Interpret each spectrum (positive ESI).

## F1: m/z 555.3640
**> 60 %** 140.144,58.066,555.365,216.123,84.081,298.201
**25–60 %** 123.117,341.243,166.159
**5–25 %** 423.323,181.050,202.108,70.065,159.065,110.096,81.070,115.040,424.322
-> C29H51N2O8+; most likely C29H50N2O8 as [M+H]+. No structure assigned. Confidence 0.88. tR 121 s.
Peaks:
  58.066 C3H8N+
  70.065 C4H8N+
  81.070 C6H9+
  84.081 C5H10N+
  110.096 C7H12N+
  115.040 C5H7O3+
  123.117 C9H15+
  140.144 C9H18N+
  159.065 C7H11O4+
  166.159 C11H20N+
  181.050 C9H9O4+
  202.108 C9H16NO4+
  216.123 C10H18NO4+
  298.201 C16H28NO4+
  341.243 C18H33N2O4+
  423.323 C24H43N2O4+
  424.322 C28H42NO2+
  555.365 C29H51N2O8+ precursor

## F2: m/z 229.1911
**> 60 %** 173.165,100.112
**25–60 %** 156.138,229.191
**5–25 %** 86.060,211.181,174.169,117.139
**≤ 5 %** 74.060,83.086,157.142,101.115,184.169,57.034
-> [M+H]+ of C12H24N2O2, probably N-[6-(propanoylamino)hexyl]propanamide, CCC(=O)NCCCCCCNC(=O)CC. Likely class: Carboxylic acids and derivatives. Confidence 0.74. tR 120 s.
Ranked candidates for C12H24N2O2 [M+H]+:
  0.74 N-[6-(propanoylamino)hexyl]propanamide, CCC(=O)NCCCCCCNC(=O)CC
  0.26 other
Peaks:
  86.060 C4H8NO+ from *CNC(=O)CC
  100.112 C6H14N+
  117.139 C6H17N2+
  156.138 C9H18NO+ from *CCCCCCNC(=O)CC
  173.165 C9H21N2O+ from *NCCCCCCNC(=O)CC
  211.181 C12H23N2O+ (H2O lost)
  229.191 C12H25N2O2+ precursor

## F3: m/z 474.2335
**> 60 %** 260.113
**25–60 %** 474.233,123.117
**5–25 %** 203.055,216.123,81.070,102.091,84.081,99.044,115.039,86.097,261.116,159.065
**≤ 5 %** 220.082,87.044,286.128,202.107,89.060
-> Best ion formula, uncertain: C22H36NO10+. Confidence 0.70. tR 123 s.
Peaks:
  81.070 C6H9+
  84.081 C5H10N+
  86.097 C5H12N+
  87.044 C4H7O2+
  99.044 C5H7O2+
  102.091 C5H12NO+
  115.039 C5H7O3+
  123.117 C9H15+
  159.065 C7H11O4+
  203.055 C8H11O6+
  216.123 C10H18NO4+
  220.082 C8H14NO6+
  260.113 C11H18NO6+
  474.233 C22H36NO10+ precursor

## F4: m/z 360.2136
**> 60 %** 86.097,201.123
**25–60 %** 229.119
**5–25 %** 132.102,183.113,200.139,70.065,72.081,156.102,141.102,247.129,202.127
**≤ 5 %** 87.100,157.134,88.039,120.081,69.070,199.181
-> [M+H]+ of C16H29N3O6; a weak lead is Leu-Asp-Ile, CCC(C)C(NC(=O)C(CC(=O)O)NC(=O)C(N)CC(C)C)C(=O)O or something close to it. Confidence 0.51. tR 120 s.
Ranked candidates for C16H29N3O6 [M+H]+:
  0.13 Ile-Asp-Ile, CCC(C)C(N)C(=O)NC(CC(=O)O)C(=O)NC(C(=O)O)C(C)CC
  0.08 Leu-Asp-Ile, CCC(C)C(NC(=O)C(CC(=O)O)NC(=O)C(N)CC(C)C)C(=O)O
  0.06 Ile-Asp-Leu, CCC(C)C(N)C(=O)NC(CC(=O)O)C(=O)NC(CC(C)C)C(=O)O
  0.06 Leu-Asp-Leu, CC(C)CC(N)C(=O)NC(CC(=O)O)C(=O)NC(CC(C)C)C(=O)O
  0.67 other
Peaks:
  70.065 C4H8N+
  72.081 C4H10N+
  86.097 C5H12N+
  132.102 C6H14NO2+
  141.102 C7H13N2O+
  156.102 C8H14NO2+
  183.113 C9H15N2O2+
  200.139 C9H18N3O2+
  201.123 C9H17N2O3+
  229.119 C10H17N2O4+
  247.129 C10H19N2O5+

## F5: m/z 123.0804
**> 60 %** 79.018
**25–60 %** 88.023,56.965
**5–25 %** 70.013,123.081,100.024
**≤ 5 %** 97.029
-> C8H11O+; most likely C8H10O as [M+H]+. No structure assigned. Some main peaks are unassigned, so the spectrum may be mixed. tR 121 s.

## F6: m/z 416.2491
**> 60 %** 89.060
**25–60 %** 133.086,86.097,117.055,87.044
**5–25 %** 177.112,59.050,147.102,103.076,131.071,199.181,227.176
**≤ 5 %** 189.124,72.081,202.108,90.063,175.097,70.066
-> Best ion formula, uncertain: C17H38NO10+. A better scan would help confirm this. Confidence 0.74. tR 125 s.
Peaks:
  59.050 C3H7O+
  87.044 C4H7O2+
  89.060 C4H9O2+
  103.076 C5H11O2+
  117.055 C5H9O3+
  131.071 C6H11O3+
  133.086 C6H13O3+
  147.102 C7H15O3+
  177.112 C8H17O4+

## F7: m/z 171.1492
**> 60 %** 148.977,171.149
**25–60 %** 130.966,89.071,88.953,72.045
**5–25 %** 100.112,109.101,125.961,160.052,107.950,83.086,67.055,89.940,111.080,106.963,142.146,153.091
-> Best ion formula, uncertain: C9H19N2O+. Some main peaks are unassigned, so the spectrum may be mixed. tR 123 s.

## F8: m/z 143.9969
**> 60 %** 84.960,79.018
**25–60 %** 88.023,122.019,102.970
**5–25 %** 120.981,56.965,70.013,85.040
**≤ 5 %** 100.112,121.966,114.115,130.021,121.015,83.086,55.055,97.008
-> By mass alone: 79.018 C5H3O+. No confident formula. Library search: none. tR 130 s.

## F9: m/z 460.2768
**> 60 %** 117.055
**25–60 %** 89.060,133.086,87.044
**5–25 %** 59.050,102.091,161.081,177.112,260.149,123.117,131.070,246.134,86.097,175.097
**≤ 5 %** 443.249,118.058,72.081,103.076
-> [M+NH4]+ of C19H38O11, probably COC(=O)COCCOCCOCCOCCOCCOCCOCCOCCO. Confidence 0.71. tR 128 s.
Ranked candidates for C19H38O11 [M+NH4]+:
  0.71 COC(=O)COCCOCCOCCOCCOCCOCCOCCOCCO
  0.05 O=C(O)CCOCCOCCOCCOCCOCCOCCOCCOCCO
  0.24 other
Peaks:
  59.050 C3H7O+
  87.044 C4H7O2+
  89.060 C4H9O2+ from *CCOCCO
  117.055 C5H9O3+
  123.117 C9H15+
  131.070 C6H11O3+
  133.086 C6H13O3+ from *CCOCCOCCO
  161.081 C7H13O4+
  175.097 C8H15O4+
  177.112 C8H17O4+ from *CCOCCOCCOCCO
  246.134 C11H20NO5+
  443.249 C19H39O11+ (NH3 lost)

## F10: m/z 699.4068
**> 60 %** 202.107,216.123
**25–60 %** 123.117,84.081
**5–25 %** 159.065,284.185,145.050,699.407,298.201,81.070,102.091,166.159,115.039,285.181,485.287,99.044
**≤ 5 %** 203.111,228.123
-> Best ion formula, uncertain: C36H55N6O8+. This ion alone may not settle the call. Confidence 0.53. tR 128 s.
Peaks:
  81.070 C6H9+
  84.081 C5H10N+
  99.044 C5H7O2+
  102.091 C5H12NO+
  115.039 C5H7O3+
  123.117 C9H15+
  145.050 C6H9O4+
  159.065 C7H11O4+
  166.159 C11H20N+
  202.107 C9H16NO4+
  284.185 C15H26NO4+
  298.201 C16H28NO4+
  699.407 C36H55N6O8+ precursor

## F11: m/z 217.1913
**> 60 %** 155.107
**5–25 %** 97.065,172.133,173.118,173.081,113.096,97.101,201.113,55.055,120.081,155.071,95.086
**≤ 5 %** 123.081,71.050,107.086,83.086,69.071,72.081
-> Best ion formula, uncertain: C11H25N2O2+. A better scan would help confirm this. Some main peaks are unassigned, so the spectrum may be mixed. tR 121 s.

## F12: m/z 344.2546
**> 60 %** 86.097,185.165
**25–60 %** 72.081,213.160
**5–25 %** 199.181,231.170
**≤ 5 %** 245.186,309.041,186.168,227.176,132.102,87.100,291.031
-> [M+H]+ of C17H33N3O4; a weak lead is Val-Leu-Ile, CCC(C)C(NC(=O)C(CC(C)C)NC(=O)C(N)C(C)C)C(=O)O or something close to it. Confidence 0.52. tR 125 s.
Ranked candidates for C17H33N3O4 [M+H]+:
  0.06 Val-Ile-Ile, CCC(C)C(NC(=O)C(NC(=O)C(N)C(C)C)C(C)CC)C(=O)O
  0.04 Val-Ile-Leu, CCC(C)C(NC(=O)C(N)C(C)C)C(=O)NC(CC(C)C)C(=O)O
  0.03 Val-Leu-Ile, CCC(C)C(NC(=O)C(CC(C)C)NC(=O)C(N)C(C)C)C(=O)O
  0.87 other
Peaks:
  72.081 C4H10N+
  86.097 C5H12N+
  185.165 C10H21N2O+
  199.181 C11H23N2O+
  213.160 C11H21N2O2+
  231.170 C11H23N2O3+
  245.186 C12H25N2O3+ (C5H9NO lost)

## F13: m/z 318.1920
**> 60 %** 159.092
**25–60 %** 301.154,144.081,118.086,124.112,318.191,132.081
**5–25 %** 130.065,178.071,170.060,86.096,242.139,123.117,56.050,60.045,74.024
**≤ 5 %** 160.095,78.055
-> Best ion formula, uncertain: C15H28NO6+. A better scan would help confirm this. Confidence 0.85. tR 129 s.
Peaks:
  123.117 C9H15+
  170.060 C11H8NO+
  178.071 C6H12NO5+
  242.139 C12H20NO4+ (C3H8O2 lost)
  318.191 C15H28NO6+ precursor

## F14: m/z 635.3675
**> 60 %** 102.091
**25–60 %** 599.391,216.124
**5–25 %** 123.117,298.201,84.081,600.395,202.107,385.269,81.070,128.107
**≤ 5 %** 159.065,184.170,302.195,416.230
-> Neutral losses: HCl to 599.391. By mass alone: 123.117 C9H15+, 84.081 C5H10N+, 81.070 C6H9+. No confident formula. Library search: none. tR 121 s.

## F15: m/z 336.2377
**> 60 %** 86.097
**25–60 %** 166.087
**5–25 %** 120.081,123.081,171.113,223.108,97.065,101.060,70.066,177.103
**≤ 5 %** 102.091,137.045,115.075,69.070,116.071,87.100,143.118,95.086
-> Best ion formula, uncertain: C16H34NO6+. This ion alone may not settle the call. Confidence 0.57. tR 122 s.
Peaks:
  70.066 C4H8N+
  86.097 C5H12N+
  97.065 C6H9O+
  101.060 C5H9O2+
  120.081 C8H10N+
  123.081 C8H11O+
  166.087 C9H12NO2+

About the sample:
Source given for the study: environmental samples
Acquired on: Q Exactive
Preparation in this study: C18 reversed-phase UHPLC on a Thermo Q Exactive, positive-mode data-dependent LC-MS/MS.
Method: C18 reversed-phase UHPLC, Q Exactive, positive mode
Title: EMP 500 Metabolomics
